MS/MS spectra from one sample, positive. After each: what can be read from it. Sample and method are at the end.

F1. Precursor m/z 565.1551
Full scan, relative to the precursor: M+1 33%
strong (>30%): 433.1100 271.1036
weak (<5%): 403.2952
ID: Tentative composition C26H29O14+. This scan alone may not settle the call. Confidence 0.77. Retention time: 49.4 min. Collision energy 35.

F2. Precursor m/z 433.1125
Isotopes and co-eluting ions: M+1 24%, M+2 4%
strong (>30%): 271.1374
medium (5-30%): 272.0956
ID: Tentative composition C21H21O10+. Possibly formed in the source. Much of the strong signal is not assigned to this ion. Retention time: 47.2 min. Collision energy 35.

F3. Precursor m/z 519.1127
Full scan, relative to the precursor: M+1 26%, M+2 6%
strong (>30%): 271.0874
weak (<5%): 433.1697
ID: Tentative composition C24H23O13+. This scan alone may not settle the call. Much of the strong signal is not assigned to this ion. Retention time: 50.4 min. Collision energy 35.

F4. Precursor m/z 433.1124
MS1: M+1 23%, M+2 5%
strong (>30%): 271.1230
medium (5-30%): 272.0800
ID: Tentative composition C21H21O10+. Possibly formed in the source. Much of the strong signal is not assigned to this ion. Retention time: 47.3 min. Collision energy 35.

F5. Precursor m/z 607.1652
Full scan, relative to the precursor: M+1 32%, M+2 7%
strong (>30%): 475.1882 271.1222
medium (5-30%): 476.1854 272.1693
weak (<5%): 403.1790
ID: Tentative composition C28H31O15+. This scan alone may not settle the call. Much of the strong signal is not assigned to this ion. Retention time: 51.6 min. Collision energy 35.

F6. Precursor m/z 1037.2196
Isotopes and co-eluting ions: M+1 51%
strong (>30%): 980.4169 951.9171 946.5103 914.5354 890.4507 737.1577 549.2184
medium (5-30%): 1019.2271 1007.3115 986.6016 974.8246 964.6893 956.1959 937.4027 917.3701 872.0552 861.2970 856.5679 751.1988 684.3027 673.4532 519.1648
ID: Fragment formulas: 737.1577 C32H33O20+, 519.1648 C29H27O9+. Tentative composition C48H45O26+. Much of the strong signal is not assigned to this ion. Retention time: 50.0 min. Collision energy 35.

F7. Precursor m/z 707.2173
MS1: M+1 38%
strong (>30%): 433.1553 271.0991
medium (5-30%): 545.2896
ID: Tentative composition C33H39O17+. This scan alone may not settle the call. Retention time: 50.3 min. Collision energy 35.

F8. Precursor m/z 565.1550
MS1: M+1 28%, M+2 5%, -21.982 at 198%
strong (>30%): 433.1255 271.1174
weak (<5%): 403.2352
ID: Tentative composition C26H29O14+. This scan alone may not settle the call. Confidence 0.88. Retention time: 47.0 min. Collision energy 35.
Candidates, with the chance of each: Apiin, O=c1cc(-c2ccc(O)cc2)oc2cc(OC3OC(CO)C(O)C(O)C3OC3OCC(O)(CO)C3O)cc(O)c12 as [M+H]+ 0.24; Pelargonidin 3-lathyroside, OCC1OC(Oc2cc3c(O)cc(O)cc3[o+]c2-c2ccc(O)cc2)C(OC2OCC(O)C(O)C2O)C(O)C1O as [M]+ 0.04; not listed 0.72

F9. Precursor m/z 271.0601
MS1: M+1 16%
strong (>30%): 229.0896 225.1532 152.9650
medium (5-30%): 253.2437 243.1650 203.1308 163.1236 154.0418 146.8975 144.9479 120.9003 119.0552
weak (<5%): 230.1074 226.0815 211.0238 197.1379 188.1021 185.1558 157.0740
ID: Tentative composition C15H11O5+. This scan alone may not settle the call. Much of the strong signal is not assigned to this ion. Retention time: 47.8 min. Collision energy 35.

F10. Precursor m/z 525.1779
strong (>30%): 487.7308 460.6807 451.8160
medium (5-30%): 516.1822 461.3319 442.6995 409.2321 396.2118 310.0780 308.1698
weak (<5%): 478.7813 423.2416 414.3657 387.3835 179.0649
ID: Reads as multiply charged ion. Another ion of the same compound would help confirm this. Confidence 0.90. Retention time: 49.1 min. Collision energy 35.

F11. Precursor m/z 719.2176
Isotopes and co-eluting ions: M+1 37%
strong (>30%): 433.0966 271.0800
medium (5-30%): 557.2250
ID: Ranked ion formulas (unconfirmed): C32H40NaO17+, score 0.26. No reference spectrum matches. Retention time: 51.6 min. Collision energy 35.

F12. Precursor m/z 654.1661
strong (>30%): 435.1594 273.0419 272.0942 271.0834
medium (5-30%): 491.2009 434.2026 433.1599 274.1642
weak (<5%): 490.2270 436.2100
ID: Ranked ion formulas (unconfirmed): C29H36NO12S2+, score 0.10. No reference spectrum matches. Retention time: 47.0 min. Collision energy 35.

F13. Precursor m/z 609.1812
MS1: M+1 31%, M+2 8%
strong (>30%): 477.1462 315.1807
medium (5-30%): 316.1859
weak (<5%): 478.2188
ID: Tentative composition C28H33O15+. This scan alone may not settle the call. Confidence 0.71. Retention time: 49.8 min. Collision energy 35.

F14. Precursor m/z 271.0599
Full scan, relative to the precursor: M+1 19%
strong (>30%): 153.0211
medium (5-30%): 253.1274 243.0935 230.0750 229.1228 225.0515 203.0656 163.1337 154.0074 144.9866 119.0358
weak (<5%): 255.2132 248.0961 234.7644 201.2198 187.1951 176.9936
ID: Tentative composition C15H11O5+. Much of the strong signal is not assigned to this ion. Retention time: 47.3 min. Collision energy 35.

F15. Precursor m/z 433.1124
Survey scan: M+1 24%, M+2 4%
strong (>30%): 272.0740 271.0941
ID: Tentative composition C21H21O10+. Possibly formed in the source. Retention time: 47.2 min. Collision energy 35.

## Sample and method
Listed for the study as a whole: Petroselinum crispum, blank sample
Instrument: LTQ-FT (Thermo Fisher Scientific)
Run details: treatment: cultivation shelf grown, 34S labeled; cultivar: Paramount; organism: Petroselinum crispum
Project: LC-MS analysis of parsley
